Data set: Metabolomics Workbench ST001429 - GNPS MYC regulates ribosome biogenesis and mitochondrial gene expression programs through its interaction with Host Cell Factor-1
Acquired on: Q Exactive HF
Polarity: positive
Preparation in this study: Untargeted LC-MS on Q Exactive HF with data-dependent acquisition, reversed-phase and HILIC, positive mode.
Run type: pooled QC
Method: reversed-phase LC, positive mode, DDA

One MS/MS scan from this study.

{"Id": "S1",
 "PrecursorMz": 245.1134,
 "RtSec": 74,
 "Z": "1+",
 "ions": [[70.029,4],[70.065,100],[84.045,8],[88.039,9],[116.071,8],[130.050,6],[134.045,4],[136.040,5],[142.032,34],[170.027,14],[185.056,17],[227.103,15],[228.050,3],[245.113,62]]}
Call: [M+H]+ of C10H16N2O5; a weak lead is Prolylglutamic acid, O=C(O)CCC(NC(=O)C1CCCN1)C(=O)O or something close to it.
Chance of each structure for C10H16N2O5 [M+H]+: 0.60 Prolylglutamic acid, O=C(O)CCC(NC(=O)C1CCCN1)C(=O)O; 0.40 other
Assigned peaks: 70.065: C4H8N+ loss of C6H9NO5; 84.045: C4H6NO+ loss of C6H11NO4; 88.039: C3H6NO2+ loss of C7H11NO3; 116.071: C5H10NO2+ loss of C5H7NO3; 130.050: C5H8NO3+ loss of C5H9NO2; 136.040: C7H6NO2+ loss of C3H11NO3; 185.056: C7H9N2O4+ loss of C3H8O; 227.103: C10H15N2O4+ loss of H2O; 245.113: C10H17N2O5+ precursor
